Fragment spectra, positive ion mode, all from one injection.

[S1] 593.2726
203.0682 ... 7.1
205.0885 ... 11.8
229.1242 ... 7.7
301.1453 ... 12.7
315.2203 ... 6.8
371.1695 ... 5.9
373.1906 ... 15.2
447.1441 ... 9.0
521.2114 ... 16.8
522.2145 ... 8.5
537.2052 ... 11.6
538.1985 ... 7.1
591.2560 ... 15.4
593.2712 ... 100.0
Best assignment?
Formula: undetermined. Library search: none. Eluted at 410 s.

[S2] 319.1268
171.0959 ... 4.6
199.0853 ... 7.7 = C12H11N2O+ (C4H8O4 lost)
213.0710 ... 8.8
213.1017 ... 29.1 = C13H13N2O+ (C3H6O4 lost)
241.0964 ... 100.0 = C14H13N2O2+ (C2H6O3 lost)
242.1020 ... 12.4
243.1063 ... 6.7
287.0936 ... 5.2
301.1136 ... 4.3
Which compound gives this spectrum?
Ion formula probably C16H19N2O5+. (p = 0.89). Eluted at 243 s.

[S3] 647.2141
149.0230 ... 21.4 = C8H5O3+
245.0770 ... 4.5
277.1417 ... 12.6
299.1234 ... 58.3
300.1272 ... 9.5
335.1031 ... 100.0
336.1068 ... 17.8
337.0972 ... 21.8
Identity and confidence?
Likely formula C16H21ClO4 ([2M+Na]+, ion C32H42Cl2NaO8+). Likely class: Benzene and substituted derivatives. Another ion of the same compound would help confirm this. (p = 0.86). Eluted at 378 s.

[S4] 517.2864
126.0220 ... 40.3
201.1612 ... 31.1
208.0616 ... 39.9
213.1646 ... 26.1 = C16H21+
215.1793 ... 35.4 = C16H23+
227.1451 ... 21.6 = C13H23OS+
337.2498 ... 26.5 = C24H33O+ (C2H12O7S lost)
339.2695 ... 31.9
385.3079 ... 25.5
462.2638 ... 21.2
463.2479 ... 45.0 = C26H39O5S+ (3 H2O lost)
464.2759 ... 100.0
465.2820 ... 27.4
502.2245 ... 19.8
Best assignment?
Tentatively CC(CCC(=O)OCCS(=O)(=O)O)C1CCC2C3C(O)CC4CC(O)CCC4(C)C3CC(O)C12C (C26H44O8S, [M+H]+). Likely class: Steroids and steroid derivatives. This scan alone may not settle the call. (p = 0.57). Eluted at 278 s.
Candidates for C26H44O8S [M+H]+, with the chance of each: CC(CCC(=O)OCCS(=O)(=O)O)C1CCC2C3C(O)CC4CC(O)CCC4(C)C3CC(O)C12C: 0.57; not listed: 0.43

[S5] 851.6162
437.1974 ... 5.0 = C26H29O6+
437.2998 ... 100.0 = C27H42NaO3+
438.3025 ... 31.5
439.3038 ... 4.5
455.3127 ... 27.5
456.3129 ... 10.1
478.3236 ... 6.8
Best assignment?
Ion formula probably C54H84NaO6+. (p = 0.83). Eluted at 372 s.

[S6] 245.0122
149.0103 ... 5.2
167.0232 ... 6.2
172.9542 ... 100.0 = C7H3Cl2O+ (C4H8O lost)
174.9530 ... 61.9
190.9632 ... 22.4
192.9615 ... 14.2
Annotation?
Ion formula probably C11H11Cl2O2+. (p = 0.62). Eluted at 427 s.

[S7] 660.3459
126.0206 ... 8.7 = C2H8NO3S+
208.0648 ... 9.5 = C7H14NO4S+
241.1941 ... 7.3 = C18H25+
266.1662 ... 33.6
267.1670 ... 15.5
288.1258 ... 7.4
337.2547 ... 29.0
355.2682 ... 7.8 = C21H39O2S+
462.2687 ... 100.0
463.2440 ... 10.8 = C29H35O5+ (C3H19NO6S lost)
464.2637 ... 11.8
480.2841 ... 24.9
481.2727 ... 10.6 = C30H41O3S+ (C2H13NO8 lost)
554.2437 ... 8.7
What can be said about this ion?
Ion formula probably C32H54NO11S+. Another ion of the same compound would help confirm this. (p = 0.60). Eluted at 262 s.

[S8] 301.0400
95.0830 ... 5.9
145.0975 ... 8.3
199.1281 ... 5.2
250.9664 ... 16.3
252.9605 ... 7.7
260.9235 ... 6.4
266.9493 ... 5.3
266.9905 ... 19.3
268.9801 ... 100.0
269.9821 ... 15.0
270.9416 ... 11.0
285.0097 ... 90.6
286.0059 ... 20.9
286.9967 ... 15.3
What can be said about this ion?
Likely siloxane background ion. This scan alone may not settle the call. (p = 0.93). Eluted at 319 s.

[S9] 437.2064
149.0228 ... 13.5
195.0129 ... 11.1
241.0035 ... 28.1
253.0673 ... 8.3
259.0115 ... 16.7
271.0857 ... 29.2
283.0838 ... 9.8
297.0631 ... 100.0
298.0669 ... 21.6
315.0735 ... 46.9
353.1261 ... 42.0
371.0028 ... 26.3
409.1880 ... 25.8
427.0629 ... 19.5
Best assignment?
Ion formula probably C18H39KO7P+. Another ion of the same compound would help confirm this. Much of the strong signal is not assigned to this ion. Eluted at 383 s.

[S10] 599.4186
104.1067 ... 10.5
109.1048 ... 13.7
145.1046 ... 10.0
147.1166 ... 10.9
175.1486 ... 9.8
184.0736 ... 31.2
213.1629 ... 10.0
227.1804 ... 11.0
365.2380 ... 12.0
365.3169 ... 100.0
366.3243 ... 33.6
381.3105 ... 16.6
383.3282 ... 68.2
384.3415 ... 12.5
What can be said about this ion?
Low-mass fragments fit 147.1166 C11H15+, 104.1067 C5H14NO+. Formula: undetermined. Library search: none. Eluted at 308 s.

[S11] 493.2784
147.1179 ... 14.1 = C11H15+
159.1148 ... 16.9
161.1305 ... 12.1
189.1278 ... 15.5 = C13H17O+
199.1477 ... 14.3 = C15H19+
253.1965 ... 16.1 = C19H25+
255.2110 ... 25.1 = C19H27+
257.2235 ... 18.7 = C19H29+
271.2024 ... 19.3
281.2255 ... 96.8 = C21H29+
282.2300 ... 18.7
299.2355 ... 100.0 = C21H31O+ (C6H10O7 lost)
300.2372 ... 18.2
317.2489 ... 17.6 = C21H33O2+ (C6H8O6 lost)
What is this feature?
Ion formula probably C27H41O8+. (p = 0.73). Eluted at 264 s.
Candidates, with the chance of each: CC(=O)C1CCC2C3CC=C4CC(OC5OC(C(=O)O)C(O)C(O)C5O)CCC4(C)C3CCC12C as [M+H]+ (in silico): 0.09; 17alpha-hydroxypregnanolone glucuronide, CC(=O)C1(O)CCC2C3CCC4CC(OC5OC(C(=O)O)C(O)C(O)C5O)CCC4(C)C3CCC21C as [M+H-H2O]+: 0.03; not listed: 0.88

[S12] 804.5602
165.0961 ... 4.5
301.1376 ... 15.5 = C20H22K+
413.2625 ... 100.0
414.1842 ... 5.4
414.2728 ... 47.8
415.2787 ... 8.3
431.2721 ... 4.2
What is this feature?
Ion formula probably C48H79KNO6+. Another ion of the same compound would help confirm this. (p = 0.64). Eluted at 312 s.

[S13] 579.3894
97.0614 ... 16.1
177.1286 ... 51.2 = C12H17O+
184.0713 ... 17.0
215.1450 ... 14.4
255.1629 ... 12.5
269.1548 ... 13.8 = C18H21O2+
269.1870 ... 37.5 = C19H25O+
303.1186 ... 30.5
381.3111 ... 83.4 = C27H41O+ (C6H14O7 lost)
382.3125 ... 29.3
397.3109 ... 12.8 = C27H41O2+ (C6H14O6 lost)
399.3230 ... 36.9 = C27H43O2+ (C6H12O6 lost)
417.3360 ... 100.0 = C27H45O3+ (C6H10O5 lost)
418.3192 ... 30.7
Best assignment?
Ion formula probably C33H55O8+. (p = 0.64). Eluted at 322 s.

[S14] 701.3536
146.1070 ... 5.5
184.0877 ... 6.2
241.1984 ... 6.3 = C15H29S+
309.2050 ... 6.3
413.2554 ... 5.7
596.1845 ... 5.6
603.3824 ... 14.6 = C33H56NaO8+ (H2O4S lost)
604.4055 ... 5.5
619.3589 ... 7.9
621.2565 ... 6.2
621.3984 ... 100.0 = C33H58NaO9+ (SO3 lost)
622.3936 ... 47.8
623.3986 ... 13.2
644.0239 ... 8.8
Which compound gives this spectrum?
Ion formula probably C33H58NaO12S+. (p = 0.54). Eluted at 300 s.

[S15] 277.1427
117.0696 ... 9.6 = C9H9+ (C7H12O4 lost)
121.0748 ... 6.3
127.0065 ... 7.8
148.9846 ... 6.7
149.0215 ... 100.0 = C8H5O3+ (C8H16O lost)
149.1416 ... 6.1
150.0271 ... 20.1
171.1162 ... 7.5 = C13H15+ (C3H6O4 lost)
179.0871 ... 7.5
191.0804 ... 6.1
215.0156 ... 11.3
218.1119 ... 7.6
225.0397 ... 7.0
233.1214 ... 7.3
What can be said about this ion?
Ion formula probably C16H21O4+. This scan alone may not settle the call. (p = 0.71). Eluted at 306 s.

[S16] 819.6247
184.0720 ... 6.4
421.3040 ... 100.0 = C27H42NaO2+
422.3070 ... 28.5
423.3116 ... 4.6
439.3154 ... 45.9 = C27H44NaO3+
440.3196 ... 13.3
462.3278 ... 5.6
Which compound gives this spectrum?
Ion formula probably C54H84NaO4+. (p = 0.59). Eluted at 433 s.

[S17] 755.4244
97.0651 ... 4.9 = C6H9O+
177.1266 ... 10.8 = C12H17O+
203.1780 ... 4.8 = C15H23+
269.1887 ... 13.2 = C19H25O+
325.2447 ... 5.0
381.3149 ... 44.7 = C27H41O+
382.3163 ... 12.7
399.3246 ... 31.6 = C27H43O2+
400.3290 ... 5.9
417.3351 ... 100.0 = C27H45O3+
418.3387 ... 33.0
419.3409 ... 4.4
What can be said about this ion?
Ion formula probably C39H63O14+. (p = 0.60). Eluted at 314 s.

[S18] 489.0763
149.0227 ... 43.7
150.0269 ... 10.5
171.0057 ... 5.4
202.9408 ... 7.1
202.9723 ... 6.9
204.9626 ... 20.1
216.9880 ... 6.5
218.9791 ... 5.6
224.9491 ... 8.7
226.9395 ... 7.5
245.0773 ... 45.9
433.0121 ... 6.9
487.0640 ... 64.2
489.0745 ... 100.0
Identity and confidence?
Precursor loses C4H8 to 433.0121. Formula candidates: C13H23N4O12P2+ (94% of fragment height). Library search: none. Eluted at 388 s.

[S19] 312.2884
108.0773 ... 4.4
109.0981 ... 4.4
149.0233 ... 30.7
150.0275 ... 5.3
262.2542 ... 8.4 = C18H32N+ (CH6O2 lost)
264.2655 ... 16.8
265.2676 ... 6.8
266.2839 ... 25.9 = C18H36N+ (CH2O2 lost)
267.2863 ... 5.2
276.2686 ... 15.6 = C19H34N+ (2 H2O lost)
294.2769 ... 100.0 = C19H36NO+ (H2O lost)
295.2816 ... 24.9
312.2864 ... 15.6 = C19H38NO2+ (precursor)
Which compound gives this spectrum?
Composition C19H38NO2+; not identified further. This scan alone may not settle the call. (p = 0.98). Eluted at 317 s.

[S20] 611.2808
245.0773 ... 13.6 = C12H14NaO4+
317.1343 ... 100.0
318.1367 ... 19.4
Identity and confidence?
Ion formula probably C32H44NaO10+. (p = 0.59). Eluted at 306 s.

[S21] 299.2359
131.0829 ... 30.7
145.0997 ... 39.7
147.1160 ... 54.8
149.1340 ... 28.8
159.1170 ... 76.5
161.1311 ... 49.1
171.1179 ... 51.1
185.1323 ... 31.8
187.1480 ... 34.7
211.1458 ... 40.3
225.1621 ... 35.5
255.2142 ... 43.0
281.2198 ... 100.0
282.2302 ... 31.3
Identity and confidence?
Low-mass fragments fit 159.1170 C12H15+. Formula: undetermined. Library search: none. Eluted at 264 s.

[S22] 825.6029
184.0742 ... 79.8
277.2122 ... 18.5 = C13H29N2O4+
395.2885 ... 5.6
413.3029 ... 100.0
414.3055 ... 40.7
415.3055 ... 5.0
491.0584 ... 4.7
525.0482 ... 4.1
545.0872 ... 4.9
Identity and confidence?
Ion formula probably C46H86N2O8P+. Likely class: Glycerophospholipids. Another ion of the same compound would help confirm this. (p = 0.86). Eluted at 422 s.

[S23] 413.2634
107.0869 ... 29.6 = C8H11+
135.1130 ... 30.4
149.0971 ... 28.5 = C10H13O+
159.1174 ... 27.6 = C12H15+
161.0975 ... 47.6
173.0992 ... 29.1
173.1334 ... 47.5 = C13H17+
175.1131 ... 38.8 = C12H15O+
175.1476 ... 72.7 = C13H19+
229.1646 ... 25.9
243.2070 ... 40.0
379.2968 ... 37.2
397.3068 ... 100.0
413.2690 ... 42.0 = C24H38NaO4+ (precursor)
What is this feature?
Ion formula probably C24H38NaO4+. This scan alone may not settle the call. (p = 0.68). Eluted at 370 s.
Candidates for C24H38O4 [M+Na]+, with the chance of each: Diisooctyl phthalate, CC(C)CCCCCOC(=O)c1ccccc1C(=O)OCCCCCC(C)C: 0.17; Dioctyl Phthalate, CCCCCCCCOC(=O)c1ccccc1C(=O)OCCCCCCCC: 0.07; not listed: 0.76

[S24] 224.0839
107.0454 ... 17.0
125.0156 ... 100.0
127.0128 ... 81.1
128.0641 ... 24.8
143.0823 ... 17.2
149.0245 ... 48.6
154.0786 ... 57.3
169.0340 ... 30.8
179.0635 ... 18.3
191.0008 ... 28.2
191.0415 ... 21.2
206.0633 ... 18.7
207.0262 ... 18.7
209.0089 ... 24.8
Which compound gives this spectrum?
Ion formula probably C12H15ClNO+. Much of the strong signal is not assigned to this ion. Eluted at 313 s.

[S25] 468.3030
95.0772 ... 4.3
104.0898 ... 5.8
104.1080 ... 21.1 = C5H14NO+
124.9921 ... 8.9
161.1308 ... 11.0 = C12H17+
162.1241 ... 4.4
184.0716 ... 100.0 = C5H15NO4P+
185.0726 ... 11.6
187.1374 ... 4.4
195.0335 ... 4.3
199.0375 ... 4.5
285.2028 ... 5.1
285.2467 ... 18.1
What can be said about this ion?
Ion formula probably C22H47NO7P+. (p = 0.56). Eluted at 326 s.

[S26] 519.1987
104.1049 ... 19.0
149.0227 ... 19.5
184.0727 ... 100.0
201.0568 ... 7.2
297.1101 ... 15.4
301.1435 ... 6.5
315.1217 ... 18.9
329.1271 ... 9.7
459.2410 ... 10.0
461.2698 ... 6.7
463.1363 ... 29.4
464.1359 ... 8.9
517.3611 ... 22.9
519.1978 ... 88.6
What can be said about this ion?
Precursor loses C4H8 to 463.1363. Formula: undetermined. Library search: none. Eluted at 400 s.

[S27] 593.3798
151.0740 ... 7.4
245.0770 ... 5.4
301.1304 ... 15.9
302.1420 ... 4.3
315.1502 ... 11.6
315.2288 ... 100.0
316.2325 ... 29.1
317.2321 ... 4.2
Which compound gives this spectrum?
Ion formula probably C34H55O8+. What was isolated is the M+2 isotope of that ion. (p = 0.68). Eluted at 399 s.

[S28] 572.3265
126.0220 ... 63.0 = C2H8NO3S+
213.1667 ... 27.8 = C13H25S+
236.0596 ... 68.0 = C8H14NO5S+
251.1800 ... 74.8
253.1925 ... 56.2 = C19H25+
319.2345 ... 60.6
347.2655 ... 33.4
393.2802 ... 28.0
500.2878 ... 100.0
501.2900 ... 51.3
502.2853 ... 28.2 = C25H44NO7S+ (C4H6O lost)
518.2935 ... 49.3 = C29H44NO5S+ (3 H2O lost)
519.3007 ... 32.2
520.3098 ... 54.0
What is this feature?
Composition C29H50NO8S+; not identified further. (p = 0.96). Eluted at 278 s.

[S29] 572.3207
149.0224 ... 83.3 = C8H5O3+
150.0282 ... 9.4
159.0801 ... 20.4 = C11H11O+
167.0358 ... 4.1
185.0607 ... 6.9 = C12H9O2+
203.0694 ... 100.0 = C12H11O3+
204.0699 ... 10.4
353.1715 ... 8.4 = C22H25O4+
373.1905 ... 4.5
Which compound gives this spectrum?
Likely formula C32H42O8 ([M+NH4]+, ion C32H46NO8+). Another ion of the same compound would help confirm this. (p = 0.77). Eluted at 463 s.

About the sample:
Source given for the study: animalia
MS platform: maXis
Preparation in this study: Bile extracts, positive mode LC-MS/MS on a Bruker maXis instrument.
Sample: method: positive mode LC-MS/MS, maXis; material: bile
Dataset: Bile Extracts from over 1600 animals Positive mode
Tags: Bile Acids, Animals, Bile Salts
